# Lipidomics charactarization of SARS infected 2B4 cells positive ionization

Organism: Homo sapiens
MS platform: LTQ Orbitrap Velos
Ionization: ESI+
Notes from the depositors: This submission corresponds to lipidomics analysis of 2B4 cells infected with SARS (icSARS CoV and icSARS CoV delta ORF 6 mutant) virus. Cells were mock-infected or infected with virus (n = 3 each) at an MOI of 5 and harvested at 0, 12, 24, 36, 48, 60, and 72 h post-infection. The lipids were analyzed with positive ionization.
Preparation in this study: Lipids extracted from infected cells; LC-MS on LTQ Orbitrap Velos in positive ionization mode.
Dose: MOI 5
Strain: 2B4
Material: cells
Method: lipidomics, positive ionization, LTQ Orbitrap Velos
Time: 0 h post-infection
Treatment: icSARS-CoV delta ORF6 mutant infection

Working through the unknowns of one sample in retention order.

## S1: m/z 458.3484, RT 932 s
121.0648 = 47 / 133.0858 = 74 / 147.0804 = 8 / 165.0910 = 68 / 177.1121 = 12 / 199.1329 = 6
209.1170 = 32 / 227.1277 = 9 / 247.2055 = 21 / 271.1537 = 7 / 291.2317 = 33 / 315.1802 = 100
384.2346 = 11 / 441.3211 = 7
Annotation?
Tentatively CCCCCCC(C)(C)c1ccc(OCCOCCOCCOCCOCCO)cc1 or a related isomer (C25H44O6, [M+NH4]+). Likely class: Benzene and substituted derivatives. (p = 0.52).
Candidates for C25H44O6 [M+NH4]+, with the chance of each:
- CCCCCCC(C)(C)c1ccc(OCCOCCOCCOCCOCCO)cc1 (0.26)
- CCCCCCCCCc1ccc(OCCOCCOCCOCCOCCO)cc1 (0.11)
- CCCCCC(C)(CC)c1ccc(OCCOCCOCCOCCOCCO)cc1 (0.04)
- CCC(C)CCC(CC)c1ccc(OCCOCCOCCOCCOCCO)cc1 (0.04)
- not listed (0.55)
Annotated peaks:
- 441.3211 C25H45O6+
- 315.1802 C16H27O6+
- 271.1537 C14H23O5+
- 247.2055 C17H27O+
- 227.1277 C12H19O4+
- 209.1170 C12H17O3+
- 199.1329 C11H19O3+
- 165.0910 C10H13O2+
- 147.0804 C10H11O+
- 121.0648 C8H9O+

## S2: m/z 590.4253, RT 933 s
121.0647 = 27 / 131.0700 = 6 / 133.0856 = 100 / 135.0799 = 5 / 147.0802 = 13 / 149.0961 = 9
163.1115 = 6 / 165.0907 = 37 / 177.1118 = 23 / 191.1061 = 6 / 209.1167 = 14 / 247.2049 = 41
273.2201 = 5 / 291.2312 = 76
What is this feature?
Tentatively CCCCCCCCCc1ccc(OCCOCCOCCOCCOCCOCCOCCOCCO)cc1 or a related isomer (C31H56O9, [M+NH4]+). (p = 0.52).
Candidates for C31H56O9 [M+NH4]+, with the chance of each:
- CCCCCCCCCc1ccc(OCCOCCOCCOCCOCCOCCOCCOCCO)cc1 (0.26)
- CCCCCCC(C)(C)c1ccc(OCCOCCOCCOCCOCCOCCOCCOCCO)cc1 (0.06)
- CCC(C)CCC(CC)c1ccc(OCCOCCOCCOCCOCCOCCOCCOCCO)cc1 (0.04)
- CCCCC(CCCC)c1ccc(OCCOCCOCCOCCOCCOCCOCCOCCO)cc1 (0.04)
- CCCCCC(C)(CC)c1ccc(OCCOCCOCCOCCOCCOCCOCCOCCO)cc1 (0.03)
- not listed (0.57)
Annotated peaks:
- 291.2312 C19H31O2+
- 273.2201 C19H29O+
- 247.2049 C17H27O+
- 209.1167 C12H17O3+
- 191.1061 C12H15O2+
- 165.0907 C10H13O2+
- 163.1115 C11H15O+
- 149.0961 C10H13O+
- 147.0802 C10H11O+
- 135.0799 C9H11O+
- 131.0700 C6H11O3+
- 121.0647 C8H9O+

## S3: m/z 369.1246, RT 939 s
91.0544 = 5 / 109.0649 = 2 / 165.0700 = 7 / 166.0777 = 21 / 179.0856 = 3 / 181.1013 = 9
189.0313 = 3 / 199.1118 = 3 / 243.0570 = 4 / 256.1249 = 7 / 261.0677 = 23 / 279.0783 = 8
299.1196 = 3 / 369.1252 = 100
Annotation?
Ion C21H22O4P+, likely [M+H]+ of C21H21O4P; structure open. Likely class: Organic phosphoric acids and derivatives. (p = 0.97).
Candidates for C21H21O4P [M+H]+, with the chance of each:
- Tri-o-tolyl phosphate, Cc1ccccc1OP(=O)(Oc1ccccc1C)Oc1ccccc1C (0.21)
- Tris(4-methylphenyl) phosphate, Cc1ccc(OP(=O)(Oc2ccc(C)cc2)Oc2ccc(C)cc2)cc1 (0.15)
- Tri-m-Tolyl Phosphate, Cc1cccc(OP(=O)(Oc2cccc(C)c2)Oc2cccc(C)c2)c1 (0.11)
- Cc1ccc(OP(=O)(Oc2cccc(C)c2)Oc2cccc(C)c2)cc1 (0.03)
- not listed (0.50)
Annotated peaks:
- 369.1252 C21H22O4P+ (precursor)
- 279.0783 C14H16O4P+
- 261.0677 C14H14O3P+
- 256.1249 C20H16+•
- 199.1118 C14H15O+
- 189.0313 C7H10O4P+
- 181.1013 C14H13+
- 179.0856 C14H11+
- 166.0777 C13H10+•
- 165.0700 C13H9+
- 109.0649 C7H9O+
- 91.0544 C7H7+

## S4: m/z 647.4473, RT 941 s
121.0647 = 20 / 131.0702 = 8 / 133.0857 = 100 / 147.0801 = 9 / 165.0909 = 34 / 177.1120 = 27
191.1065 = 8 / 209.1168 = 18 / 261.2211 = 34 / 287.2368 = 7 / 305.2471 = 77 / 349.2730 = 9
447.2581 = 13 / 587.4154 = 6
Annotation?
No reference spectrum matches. Formula candidates: C38H63O8+ (score 0.13, explains 92%); C33H63N2O10+ (score 0.12, explains 100%). Fragments with one fitting formula: 133.0857 C6H13O3+, 131.0702 C6H11O3+, 121.0647 C8H9O+.

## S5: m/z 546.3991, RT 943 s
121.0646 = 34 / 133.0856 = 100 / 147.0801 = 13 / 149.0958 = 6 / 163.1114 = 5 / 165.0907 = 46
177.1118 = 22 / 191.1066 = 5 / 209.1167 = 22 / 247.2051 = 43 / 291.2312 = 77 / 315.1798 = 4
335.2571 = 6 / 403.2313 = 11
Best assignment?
Tentatively CCCCCCCCCc1ccc(OCCOCCOCCOCCOCCOCCOCCO)cc1 or a related isomer (C29H52O8, [M+NH4]+). (p = 0.51).
Candidates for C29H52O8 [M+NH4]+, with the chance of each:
- CCCCCCCCCc1ccc(OCCOCCOCCOCCOCCOCCOCCO)cc1 (0.17)
- CCCCCCC(C)(C)c1ccc(OCCOCCOCCOCCOCCOCCOCCO)cc1 (0.17)
- not listed (0.66)
Annotated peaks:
- 403.2313 C20H35O8+
- 291.2312 C19H31O2+
- 247.2051 C17H27O+
- 209.1167 C12H17O3+
- 191.1066 C12H15O2+
- 165.0907 C10H13O2+
- 163.1114 C11H15O+
- 149.0958 C10H13O+
- 147.0801 C10H11O+
- 121.0646 C8H9O+

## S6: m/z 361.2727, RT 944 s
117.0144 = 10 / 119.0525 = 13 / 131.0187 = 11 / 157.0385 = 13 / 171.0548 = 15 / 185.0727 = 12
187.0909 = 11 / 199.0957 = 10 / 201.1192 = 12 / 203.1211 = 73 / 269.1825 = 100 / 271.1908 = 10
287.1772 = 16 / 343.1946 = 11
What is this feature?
Ion formula C23H37O3+; adduct and structure open. A better scan would help confirm this. Some main peaks are unassigned, so the spectrum may be mixed.

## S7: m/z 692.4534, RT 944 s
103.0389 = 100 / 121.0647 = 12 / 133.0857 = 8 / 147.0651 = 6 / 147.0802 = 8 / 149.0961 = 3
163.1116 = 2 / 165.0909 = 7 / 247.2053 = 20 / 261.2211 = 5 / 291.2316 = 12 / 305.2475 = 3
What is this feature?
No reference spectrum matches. Formula candidates: C35H66NO12+ (score 0.14, explains 100%); C42H62NO7+ (score 0.08, explains 100%). Fragments with one fitting formula: 121.0647 C8H9O+, 103.0389 C4H7O3+.

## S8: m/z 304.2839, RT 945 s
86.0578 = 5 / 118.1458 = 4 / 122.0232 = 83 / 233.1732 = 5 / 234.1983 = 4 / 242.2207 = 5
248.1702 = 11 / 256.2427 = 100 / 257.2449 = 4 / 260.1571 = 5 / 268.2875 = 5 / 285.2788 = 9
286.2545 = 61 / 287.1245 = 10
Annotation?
Tentative composition C17H38NO3+. A better scan would help confirm this. Some main peaks are unassigned, so the spectrum may be mixed.

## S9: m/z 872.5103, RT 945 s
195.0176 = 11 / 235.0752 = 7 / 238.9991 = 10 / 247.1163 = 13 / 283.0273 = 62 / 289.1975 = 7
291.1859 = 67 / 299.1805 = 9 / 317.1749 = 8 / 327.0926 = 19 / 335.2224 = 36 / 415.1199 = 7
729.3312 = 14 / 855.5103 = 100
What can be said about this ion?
Tentative composition C48H74NO13+. A better scan would help confirm this. (p = 0.69).
Annotated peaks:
- 855.5103 C48H73NO12+•
- 335.2224 C20H31O4+
- 327.0926 C11H19O11+
- 317.1749 C19H25O4+
- 299.1805 C23H23+
- 247.1163 C11H19O6+
- 235.0752 C16H11O2+

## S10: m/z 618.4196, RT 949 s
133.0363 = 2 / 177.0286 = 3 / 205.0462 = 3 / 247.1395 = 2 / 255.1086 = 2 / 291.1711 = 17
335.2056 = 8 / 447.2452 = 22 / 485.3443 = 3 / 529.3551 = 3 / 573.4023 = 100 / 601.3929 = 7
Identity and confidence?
Tentative composition C32H60NO10+. A better scan would help confirm this.

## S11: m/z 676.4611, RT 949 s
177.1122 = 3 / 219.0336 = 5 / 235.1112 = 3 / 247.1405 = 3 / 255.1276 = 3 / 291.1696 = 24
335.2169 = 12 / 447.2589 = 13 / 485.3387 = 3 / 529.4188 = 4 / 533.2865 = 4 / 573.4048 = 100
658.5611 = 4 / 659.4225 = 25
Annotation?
Ion formula C35H66NO11+; adduct and structure open. A better scan would help confirm this. (p = 0.96).
Annotated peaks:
- 573.4048 C34H55NO6+•
- 447.2589 C22H39O9+
- 219.0336 C4H11O10+

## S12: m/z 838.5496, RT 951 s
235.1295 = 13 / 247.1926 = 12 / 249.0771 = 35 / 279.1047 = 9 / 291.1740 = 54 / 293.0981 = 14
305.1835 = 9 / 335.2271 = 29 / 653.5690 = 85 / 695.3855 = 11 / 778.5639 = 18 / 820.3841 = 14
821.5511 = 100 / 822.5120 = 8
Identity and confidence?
Tentative composition C42H80NO15+. A better scan would help confirm this. (p = 0.85).
Annotated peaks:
- 821.5511 C42H79NO14+•
- 695.3855 C33H59O15+
- 653.5690 C40H77O6+
- 291.1740 C21H23O+
- 249.0771 C16H11NO2+•
- 247.1926 C16H25NO+•

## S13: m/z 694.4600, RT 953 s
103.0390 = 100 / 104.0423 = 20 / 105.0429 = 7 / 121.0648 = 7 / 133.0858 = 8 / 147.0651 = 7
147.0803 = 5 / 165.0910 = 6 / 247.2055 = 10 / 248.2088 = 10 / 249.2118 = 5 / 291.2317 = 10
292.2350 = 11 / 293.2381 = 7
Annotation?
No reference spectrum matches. No confident formula. Fragments with one fitting formula: 133.0858 C6H13O3+, 121.0648 C8H9O+, 103.0390 C4H7O3+.

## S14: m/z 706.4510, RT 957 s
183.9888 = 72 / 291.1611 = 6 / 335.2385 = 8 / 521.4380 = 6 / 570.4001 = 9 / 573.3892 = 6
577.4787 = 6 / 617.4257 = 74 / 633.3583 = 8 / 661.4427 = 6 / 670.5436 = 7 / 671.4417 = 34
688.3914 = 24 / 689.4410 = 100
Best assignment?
Tentative composition C39H64NO10+.

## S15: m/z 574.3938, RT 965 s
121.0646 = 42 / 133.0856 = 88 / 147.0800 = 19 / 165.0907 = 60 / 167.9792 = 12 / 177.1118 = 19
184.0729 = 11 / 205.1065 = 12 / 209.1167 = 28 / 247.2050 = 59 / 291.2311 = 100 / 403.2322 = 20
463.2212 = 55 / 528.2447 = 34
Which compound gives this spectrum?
[M+NH4]+ of C30H52O9; best candidate, uncertain: CCCCCCCCCc1ccc(OCCOCCOCCOCCOCCOCCOCCC(=O)O)cc1. (p = 0.56).
Candidates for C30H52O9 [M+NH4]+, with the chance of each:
- CCCCCCCCCc1ccc(OCCOCCOCCOCCOCCOCCOCCC(=O)O)cc1 (0.56)
- CCCCCCCCCc1ccc(OCCOCCOCCOCCOCCOCCOCC(=O)OC)cc1 (0.04)
- not listed (0.40)
Annotated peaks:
- 403.2322 C20H35O8+
- 291.2311 C19H31O2+
- 247.2050 C17H27O+
- 209.1167 C12H17O3+
- 205.1065 C9H17O5+
- 184.0729 C9H12O4+•
- 177.1118 C8H17O4+
- 165.0907 C10H13O2+
- 147.0800 C10H11O+
- 133.0856 C6H13O3+
- 121.0646 C8H9O+
